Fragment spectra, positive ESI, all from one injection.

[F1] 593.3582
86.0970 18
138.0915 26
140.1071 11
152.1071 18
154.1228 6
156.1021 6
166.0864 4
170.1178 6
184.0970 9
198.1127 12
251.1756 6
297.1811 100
Possibly a dimer of the ion at 297.1811. By mass alone: 170.1178 C9H16NO2+, 156.1021 C8H14NO2+, 154.1228 C9H16NO+, 152.1071 C9H14NO+, 140.1071 C8H14NO+, 138.0915 C8H12NO+, 86.0970 C5H12N+. Often a marker: 86.0970 (leucine or isoleucine immonium); isomers are possible. Candidate ion formulas, none certain: C35H49N2O6+, score 0.13. RT 287 s.

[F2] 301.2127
86.0971 100 C5H12N+
132.1021 16 C6H14NO2+
142.1229 52 C8H16NO+
156.1385 18 C9H18NO+
170.1178 21 C9H16NO2+
184.1335 10 C10H18NO2+
[M+H]+ of C15H28N2O4; a weak lead is CCCC(=O)NC(C(=O)NC(C(=O)O)C(C)C)C(C)CC or something close to it. Confidence 0.51. RT 279 s.
Ranked candidates for C15H28N2O4 [M+H]+: CCCC(=O)NC(C(=O)NC(C(=O)O)C(C)C)C(C)CC, p=0.19 | CCCC(=O)NC(C(=O)NC(C(=O)O)C(C)CC)C(C)C, p=0.04 | something else, p=0.77

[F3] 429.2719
86.0971 7 C5H12N+
98.0970 4
118.0866 5 C5H12NO2+
126.0916 6 C7H12NO+
144.1021 9 C7H14NO2+
155.1181 8 C8H15N2O+
173.1288 4 C8H17N2O2+
183.1495 4
197.1653 4 C11H21N2O+
201.1237 6 C9H17N2O3+
219.1342 27 C9H19N2O4+
225.1599 17 C12H21N2O2+
271.1655 100 C13H23N2O4+
285.1811 8 C14H25N2O4+
Likely formula C20H36N4O6 ([M+H]+, ion C20H37N4O6+). This scan alone may not settle the call. Confidence 0.71. RT 284 s.

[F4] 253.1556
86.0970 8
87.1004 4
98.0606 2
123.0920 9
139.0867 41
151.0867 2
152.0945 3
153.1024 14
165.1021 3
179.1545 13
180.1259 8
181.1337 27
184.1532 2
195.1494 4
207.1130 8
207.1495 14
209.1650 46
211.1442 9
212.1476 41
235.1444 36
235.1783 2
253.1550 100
Neutral losses: H2O to 235.1444, CO2 to 209.1650, CH2O2 to 207.1495, C2H2O3 to 179.1545. By mass alone: 153.1024 C8H13N2O+, 151.0867 C8H11N2O+, 139.0867 C7H11N2O+, 123.0920 C7H11N2+, 86.0970 C5H12N+. Often a marker: 86.0970 (leucine or isoleucine immonium); isomers are possible. RT 281 s.

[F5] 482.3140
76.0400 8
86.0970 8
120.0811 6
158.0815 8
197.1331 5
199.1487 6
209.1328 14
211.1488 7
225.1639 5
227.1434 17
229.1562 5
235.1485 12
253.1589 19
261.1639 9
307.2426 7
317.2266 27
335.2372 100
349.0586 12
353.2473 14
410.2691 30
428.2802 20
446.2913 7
Candidate ion formulas, none certain: C26H44NO7+, score 0.50. Top candidate: [M+H]+ of C26H43NO7. Assuming C26H44NO7+: peaks explained: 446.2913 C26H40NO5+, 428.2802 C26H38NO4+, 410.2691 C26H36NO3+, 353.2473 C24H33O2+, 335.2372 C24H31O+, 317.2266 C24H29+, 307.2426 C23H31+, 261.1639 C20H21+, 253.1589 C18H21O+, 235.1485 C18H19+, 227.1434 C16H19O+, 225.1639 C17H21+, 211.1488 C16H19+, 209.1328 C16H17+, 199.1487 C15H19+, 197.1331 C15H17+, 158.0815 C7H12NO3+, 120.0811 C8H10N+, 86.0970 C5H12N+, 76.0400 C2H6NO2+. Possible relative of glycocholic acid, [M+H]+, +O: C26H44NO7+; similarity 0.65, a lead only. RT 277 s.

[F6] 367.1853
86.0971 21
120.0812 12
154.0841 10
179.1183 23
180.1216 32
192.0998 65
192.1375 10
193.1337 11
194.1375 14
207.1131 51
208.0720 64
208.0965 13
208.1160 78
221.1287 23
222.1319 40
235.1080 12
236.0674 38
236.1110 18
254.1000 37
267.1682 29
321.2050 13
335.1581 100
Neutral losses: CH4O to 335.1581. By mass alone: 120.0812 C8H10N+, 86.0971 C5H12N+. Often a marker: 86.0971 (leucine or isoleucine immonium); isomers are possible. RT 267 s.

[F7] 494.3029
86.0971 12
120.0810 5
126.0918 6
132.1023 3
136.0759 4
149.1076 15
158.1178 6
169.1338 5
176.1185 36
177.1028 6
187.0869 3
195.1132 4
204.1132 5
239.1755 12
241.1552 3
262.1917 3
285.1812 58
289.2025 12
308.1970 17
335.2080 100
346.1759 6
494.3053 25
By mass alone: 169.1338 C9H17N2O+, 158.1178 C8H16NO2+, 149.1076 C9H13N2+, 126.0918 C7H12NO+, 86.0971 C5H12N+. RT 268 s.

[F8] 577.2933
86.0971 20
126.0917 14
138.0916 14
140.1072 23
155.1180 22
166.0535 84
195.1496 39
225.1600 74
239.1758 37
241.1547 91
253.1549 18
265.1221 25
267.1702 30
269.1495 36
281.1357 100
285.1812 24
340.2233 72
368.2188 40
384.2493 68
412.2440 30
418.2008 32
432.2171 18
By mass alone: 155.1180 C8H15N2O+, 140.1072 C8H14NO+, 138.0916 C8H12NO+, 126.0917 C7H12NO+, 86.0971 C5H12N+. Often a marker: 86.0971 (leucine or isoleucine immonium); isomers are possible. RT 289 s.

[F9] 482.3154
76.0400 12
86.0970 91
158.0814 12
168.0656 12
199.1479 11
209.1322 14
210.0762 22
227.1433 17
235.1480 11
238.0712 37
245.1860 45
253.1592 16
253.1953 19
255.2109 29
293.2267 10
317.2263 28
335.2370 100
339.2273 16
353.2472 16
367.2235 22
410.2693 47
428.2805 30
By mass alone: 168.0656 C8H10NO3+, 158.0814 C7H12NO3+, 86.0970 C5H12N+, 76.0400 C2H6NO2+. Often a marker: 86.0970 (leucine or isoleucine immonium); isomers are possible. RT 292 s.

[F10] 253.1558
86.0970 3 C5H12N+
87.1003 2
137.0711 3 C7H9N2O+
138.0790 2
139.0506 2
139.0867 10 C7H11N2O+
165.1023 6 C9H13N2O+
166.1102 4
167.1179 5 C9H15N2O+
179.1544 4 C11H19N2+
180.1258 12 C10H16N2O+•
181.1336 49 C10H17N2O+
207.1495 11 C12H19N2O+
208.1164 5
209.1650 45 C12H21N2O+
211.1442 4 C11H19N2O2+
212.1476 18
225.1682 8
235.1443 18 C13H19N2O2+
253.1553 100 precursor
Best ion formula, uncertain: C13H21N2O3+. This scan alone may not settle the call. Confidence 0.87. RT 275 s.

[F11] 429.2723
86.0607 14 C4H8NO+
86.0971 16 C5H12N+
98.0970 5 C6H12N+
118.0865 10 C5H12NO2+
126.0917 7 C7H12NO+
140.1072 5 C8H14NO+
144.1021 17 C7H14NO2+
154.0863 6 C8H12NO2+
155.1180 15 C8H15N2O+
173.1289 8 C8H17N2O2+
183.1496 7 C10H19N2O+
199.1079 47 C9H15N2O3+
201.1236 11 C9H17N2O3+
219.1341 49 C9H19N2O4+
225.1599 23 C12H21N2O2+
239.1755 16 C13H23N2O2+
241.1556 5 C12H21N2O3+
253.1550 5 C13H21N2O3+
270.1815 18 C13H24N3O3+
271.1654 100 C13H23N2O4+
284.1973 11 C14H26N3O3+
285.1811 89 C14H25N2O4+
Likely formula C20H36N4O6 ([M+H]+, ion C20H37N4O6+). This scan alone may not settle the call. Confidence 0.71. RT 279 s.

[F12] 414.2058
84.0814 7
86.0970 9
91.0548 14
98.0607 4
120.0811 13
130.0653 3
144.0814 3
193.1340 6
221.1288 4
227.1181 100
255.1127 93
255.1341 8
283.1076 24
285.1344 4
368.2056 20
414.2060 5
By mass alone: 120.0811 C8H10N+, 91.0548 C7H7+, 86.0970 C5H12N+, 84.0814 C5H10N+. RT 288 s.

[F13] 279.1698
86.0971 53 C5H12N+
120.0812 100 C8H10N+
132.1022 3
166.0864 8 C9H12NO2+
213.9228 5
214.9233 7
233.1647 4 C14H21N2O+
234.1607 6
238.1415 14
279.1704 26 precursor
[M+H]+ of C15H22N2O3; a weak lead is H-Phe-Leu-OH, CC(C)CC(NC(=O)C(N)Cc1ccccc1)C(=O)O or something close to it. Likely class: Carboxylic acids and derivatives. Confidence 0.53. RT 277 s.

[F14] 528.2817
86.0971 32 C5H12N+
117.0702 26 C9H9+
120.0812 8 C8H10N+
130.0502 9 C5H8NO3+
149.1075 20 C9H13N2+
173.0600 60 C11H9O2+
176.1185 44 C10H14N3+
177.1026 7 C10H13N2O+
182.1543 11 C11H20NO+
183.0923 8 C12H11N2+
185.1071 7 C12H13N2+
199.1808 6 C11H23N2O+
204.1137 6 C11H14N3O+
210.1029 22 C13H12N3+
227.1757 60 C12H23N2O2+
289.2030 14 C16H25N4O+
323.1861 7
335.2081 100 C17H27N4O3+
342.1819 22 C19H24N3O3+
369.1926 47 C20H25N4O3+
380.1610 5 C21H22N3O4+
528.2838 34 precursor
Likely formula C27H37N5O6 ([M+H]+, ion C27H38N5O6+). Confidence 0.81. RT 270 s.

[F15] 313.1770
126.0916 22 C7H12NO+
136.0759 14 C8H10NO+
138.0551 20 C7H8NO2+
138.0915 10 C8H12NO+
140.1071 13 C8H14NO+
150.0915 10 C9H12NO+
152.0708 11 C8H10NO2+
154.0864 100 C8H12NO2+
154.1223 11 C9H16NO+
164.0707 31 C9H10NO2+
168.1021 73 C9H14NO2+
178.0864 23 C10H12NO2+
182.0814 60 C9H12NO3+
182.1171 11 C10H16NO2+
196.0971 35 C10H14NO3+
196.1334 10 C11H18NO2+
200.1647 17 C11H22NO2+
249.1600 13 C14H21N2O2+
267.1709 58 C14H23N2O3+
295.1677 10
295.2042 22
313.1801 25
Likely formula C15H24N2O5 ([M+H]+, ion C15H25N2O5+). Confidence 0.80. RT 276 s.

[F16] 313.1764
84.0461 7
86.0617 8
86.0981 17
120.0812 13 C8H10N+
126.1281 8 C8H16N+
136.1123 28 C9H14N+
150.0915 9 C9H12NO+
154.0864 36 C8H12NO2+
154.1228 34 C9H16NO+
168.1022 33 C9H14NO2+
168.1385 24 C10H18NO+
170.1178 58 C9H16NO2+
178.0865 10 C10H12NO2+
182.0819 15 C9H12NO3+
182.1178 15 C10H16NO2+
196.0974 11 C10H14NO3+
196.1335 88 C11H18NO2+
200.1647 32 C11H22NO2+
249.1602 9 C14H21N2O2+
267.1470 13 C14H21NO4+•
267.1694 50
295.2016 100
Likely formula C15H24N2O5 ([M+H]+, ion C15H25N2O5+). Likely class: Carboxylic acids and derivatives. Confidence 0.97. RT 270 s.

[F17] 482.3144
76.0401 14 C2H6NO2+
86.0970 10 C5H12N+
138.1279 7 C9H16N+
158.0815 17 C7H12NO3+
180.1386 19 C11H18NO+
199.1483 8 C15H19+
208.1335 15 C12H18NO2+
209.1326 15 C16H17+
211.1484 10 C16H19+
227.1432 18 C16H19O+
229.1560 9
235.1487 13 C18H19+
253.1589 17 C18H21O+
261.1636 9 C20H21+
317.2269 33 C24H29+
335.2372 100 C24H31O+
339.2285 40
353.2475 24 C24H33O2+
367.2234 52
410.2696 62 C26H36NO3+
428.2802 46 C26H38NO4+
446.2909 20 C26H40NO5+
Best ion formula, uncertain: C26H44NO7+. This scan alone may not settle the call. Confidence 0.51. RT 286 s.

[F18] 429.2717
86.0971 7 C5H12N+
98.0970 5 C6H12N+
118.0866 8 C5H12NO2+
126.0916 9 C7H12NO+
140.1070 4 C8H14NO+
144.1020 12 C7H14NO2+
154.0863 6 C8H12NO2+
155.1181 12 C8H15N2O+
169.1337 5 C9H17N2O+
173.1287 6 C8H17N2O2+
175.1079 4 C7H15N2O3+
183.1493 7 C10H19N2O+
201.1236 10 C9H17N2O3+
211.1446 4
211.1805 4
219.1341 47 C9H19N2O4+
225.1599 17 C12H21N2O2+
233.1498 8 C10H21N2O4+
239.1756 18 C13H23N2O2+
241.1548 5 C12H21N2O3+
271.1653 85 C13H23N2O4+
285.1811 100 C14H25N2O4+
Best ion formula, uncertain: C20H37N4O6+. This scan alone may not settle the call. Confidence 0.71. RT 271 s.

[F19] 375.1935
86.0971 16 C5H12N+
98.0607 4 C5H8NO+
110.0605 17 C6H8NO+
112.0762 6 C6H10NO+
120.0811 3
136.0760 6 C8H10NO+
138.0915 4 C8H12NO+
138.1276 4
140.0705 4 C7H10NO2+
166.1229 100 C10H16NO+
168.1385 3
182.1178 6 C10H16NO2+
194.1178 13 C11H16NO2+
216.1021 51 C13H14NO2+
230.1170 5 C14H16NO2+
244.0956 5
262.1076 5 C14H16NO4+
288.0324 8
298.1837 8
306.0436 3
329.1877 8 C19H25N2O3+
375.1918 15 precursor
Likely formula C20H26N2O5 ([M+H]+, ion C20H27N2O5+). Confidence 0.85. RT 283 s.

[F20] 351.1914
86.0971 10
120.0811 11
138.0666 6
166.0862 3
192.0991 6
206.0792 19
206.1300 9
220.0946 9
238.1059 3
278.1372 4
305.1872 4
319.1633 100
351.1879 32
By mass alone: 138.0666 C6H8N3O+, 120.0811 C8H10N+, 86.0971 C5H12N+. RT 285 s.

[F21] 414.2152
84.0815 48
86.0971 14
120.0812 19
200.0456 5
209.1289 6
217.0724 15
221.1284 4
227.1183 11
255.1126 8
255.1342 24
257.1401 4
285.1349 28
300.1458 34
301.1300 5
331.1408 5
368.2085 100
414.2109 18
Neutral losses: CH2O2 to 368.2085. By mass alone: 120.0812 C8H10N+, 86.0971 C5H12N+, 84.0815 C5H10N+. Often a marker: 120.0812 (phenylalanine immonium), 84.0815 (lysine or pipecolate immonium); isomers are possible. RT 284 s.

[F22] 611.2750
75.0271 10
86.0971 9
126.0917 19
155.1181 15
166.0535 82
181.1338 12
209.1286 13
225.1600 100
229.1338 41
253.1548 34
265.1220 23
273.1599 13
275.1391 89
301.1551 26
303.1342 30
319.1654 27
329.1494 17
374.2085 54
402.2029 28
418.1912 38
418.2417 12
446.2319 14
By mass alone: 155.1181 C8H15N2O+, 126.0917 C7H12NO+, 86.0971 C5H12N+. Candidate ion formulas, none certain: C36H39N2O7+, score 0.09. RT 268 s.

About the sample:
Mass spectrometer: Q Exactive
Medium: iron-supplemented medium
Run type: medium control
Method: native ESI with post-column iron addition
Extract: PPL SPE, acidified to pH 2
Data set: Altermonas Iron Limiting Media Metabolomic Profling
